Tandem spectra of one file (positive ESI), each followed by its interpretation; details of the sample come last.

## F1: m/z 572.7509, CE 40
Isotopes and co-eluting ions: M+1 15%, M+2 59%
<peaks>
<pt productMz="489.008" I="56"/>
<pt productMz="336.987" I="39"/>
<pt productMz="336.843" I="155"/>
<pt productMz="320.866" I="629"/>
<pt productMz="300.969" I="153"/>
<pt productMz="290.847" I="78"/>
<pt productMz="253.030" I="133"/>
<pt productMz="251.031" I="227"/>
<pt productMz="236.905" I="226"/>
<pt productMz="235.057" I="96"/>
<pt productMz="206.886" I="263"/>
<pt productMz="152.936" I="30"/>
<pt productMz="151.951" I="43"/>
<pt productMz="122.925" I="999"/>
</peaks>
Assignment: Reads as inorganic or metal-containing ion. (p = 0.80). Eluted at 74 s.

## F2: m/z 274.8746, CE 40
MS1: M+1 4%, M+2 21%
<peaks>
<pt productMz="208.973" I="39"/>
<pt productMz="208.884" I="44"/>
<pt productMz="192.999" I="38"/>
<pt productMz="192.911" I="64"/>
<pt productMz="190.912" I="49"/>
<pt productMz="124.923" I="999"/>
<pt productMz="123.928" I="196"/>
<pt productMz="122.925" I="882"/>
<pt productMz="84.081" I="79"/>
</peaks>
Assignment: Reads as inorganic or metal-containing ion. (p = 0.65). Eluted at 74 s.

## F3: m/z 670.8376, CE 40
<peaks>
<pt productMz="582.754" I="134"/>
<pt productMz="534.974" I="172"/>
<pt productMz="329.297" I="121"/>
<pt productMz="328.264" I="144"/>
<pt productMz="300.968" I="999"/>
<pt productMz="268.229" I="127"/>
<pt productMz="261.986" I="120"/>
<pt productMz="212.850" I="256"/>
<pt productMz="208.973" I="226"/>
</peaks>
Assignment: Reads as inorganic or metal-containing ion. (p = 0.65). Eluted at 75 s.

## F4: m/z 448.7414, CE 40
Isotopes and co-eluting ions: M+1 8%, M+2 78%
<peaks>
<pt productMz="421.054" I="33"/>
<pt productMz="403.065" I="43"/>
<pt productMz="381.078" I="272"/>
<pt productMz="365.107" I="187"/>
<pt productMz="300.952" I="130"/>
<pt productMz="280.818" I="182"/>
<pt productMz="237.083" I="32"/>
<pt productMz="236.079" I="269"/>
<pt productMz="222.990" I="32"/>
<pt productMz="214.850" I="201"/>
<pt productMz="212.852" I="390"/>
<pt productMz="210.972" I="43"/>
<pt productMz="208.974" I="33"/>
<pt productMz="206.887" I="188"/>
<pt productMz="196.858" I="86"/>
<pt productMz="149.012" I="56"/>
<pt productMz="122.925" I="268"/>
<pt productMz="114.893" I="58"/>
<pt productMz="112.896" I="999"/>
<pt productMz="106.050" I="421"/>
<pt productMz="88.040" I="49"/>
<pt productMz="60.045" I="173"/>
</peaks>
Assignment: Fragments with one fitting formula: 106.050 C3H8NO3+, 60.045 C2H6NO+. Eluted at 75 s.

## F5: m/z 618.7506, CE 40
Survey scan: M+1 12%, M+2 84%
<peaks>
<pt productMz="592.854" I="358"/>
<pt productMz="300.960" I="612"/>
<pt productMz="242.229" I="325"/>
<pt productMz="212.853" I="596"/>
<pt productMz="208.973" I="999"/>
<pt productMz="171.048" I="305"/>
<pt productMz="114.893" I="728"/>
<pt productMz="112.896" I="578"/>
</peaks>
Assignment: Reads as inorganic or metal-containing ion. (p = 0.65). Eluted at 76 s.

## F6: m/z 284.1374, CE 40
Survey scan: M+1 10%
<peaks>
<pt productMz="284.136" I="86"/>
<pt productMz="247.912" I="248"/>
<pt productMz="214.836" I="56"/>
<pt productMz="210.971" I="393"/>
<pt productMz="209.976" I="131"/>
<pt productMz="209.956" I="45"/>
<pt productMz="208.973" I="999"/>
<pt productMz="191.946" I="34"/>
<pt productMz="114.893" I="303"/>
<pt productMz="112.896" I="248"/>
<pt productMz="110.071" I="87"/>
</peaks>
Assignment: The ion is C11H23KN3O3+. This ion alone may not settle the call. Much of the strong signal is not assigned to this ion. Eluted at 76 s.

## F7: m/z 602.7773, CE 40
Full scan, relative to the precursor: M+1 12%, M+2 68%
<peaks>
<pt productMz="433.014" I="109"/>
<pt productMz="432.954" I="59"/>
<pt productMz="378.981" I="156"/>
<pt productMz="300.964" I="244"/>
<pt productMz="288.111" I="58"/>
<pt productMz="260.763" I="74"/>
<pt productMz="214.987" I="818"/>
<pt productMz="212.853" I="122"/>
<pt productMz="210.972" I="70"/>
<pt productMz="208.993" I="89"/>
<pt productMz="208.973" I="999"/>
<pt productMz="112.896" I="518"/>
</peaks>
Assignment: Reads as inorganic or metal-containing ion. (p = 0.65). Eluted at 76 s.

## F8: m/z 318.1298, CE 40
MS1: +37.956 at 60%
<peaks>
<pt productMz="318.131" I="273" ann="C12H20N3O7+ precursor"/>
<pt productMz="300.119" I="225" ann="C12H18N3O6+ loss of H2O"/>
<pt productMz="282.108" I="269" ann="C12H16N3O5+ loss of 2 H2O"/>
<pt productMz="256.130" I="67" ann="C11H18N3O4+ loss of CH2O3"/>
<pt productMz="244.011" I="99"/>
<pt productMz="238.118" I="468" ann="C11H16N3O3+ loss of CH4O4"/>
<pt productMz="228.030" I="204"/>
<pt productMz="220.108" I="115" ann="C11H14N3O2+ loss of CH6O5"/>
<pt productMz="202.098" I="73" ann="C11H12N3O+"/>
<pt productMz="200.912" I="85"/>
<pt productMz="190.098" I="608" ann="C10H12N3O+"/>
<pt productMz="156.077" I="267" ann="C6H10N3O2+"/>
<pt productMz="124.087" I="87" ann="C6H10N3+"/>
<pt productMz="122.071" I="60" ann="C6H8N3+"/>
<pt productMz="112.896" I="999"/>
<pt productMz="110.072" I="222" ann="C5H8N3+"/>
<pt productMz="109.063" I="62"/>
<pt productMz="104.107" I="61" ann="C5H14NO+"/>
<pt productMz="96.045" I="66" ann="C5H6NO+"/>
<pt productMz="95.061" I="545" ann="C5H7N2+"/>
<pt productMz="83.061" I="75" ann="C4H7N2+"/>
<pt productMz="81.034" I="159" ann="C5H5O+"/>
</peaks>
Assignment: Ion C12H20N3O7+, likely [M+H]+ of C12H19N3O7; structure open. Class: Carboxylic acids and derivatives. (p = 0.93). Eluted at 76 s.
Candidates for C12H19N3O7 [M+H]+, with the chance of each: <small>D</small>-Fructose-<small>L</small>-histidine, O=C(O)C(Cc1cnc[nH]1)NCC(=O)C(O)C(O)C(O)CO, p=0.19 | N-(1-Deoxy-1-fructosyl)histidine, O=C(O)C(Cc1c[nH]cn1)NCC1(O)OC(CO)C(O)C1O, p=0.12 | O=C(O)C(Cc1cnc[nH]1)NCC1(O)OCC(O)C(O)C1O, p=0.05 | none of these, p=0.64

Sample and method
Sample origin: Triticum aestivum
Mass spectrometer: Thermo Q Exactive HF-X Orbitrap
Material: grain
Strain: Zhoumai 22
Extract: 80% methanol
Method: positive polarity, C18
Sample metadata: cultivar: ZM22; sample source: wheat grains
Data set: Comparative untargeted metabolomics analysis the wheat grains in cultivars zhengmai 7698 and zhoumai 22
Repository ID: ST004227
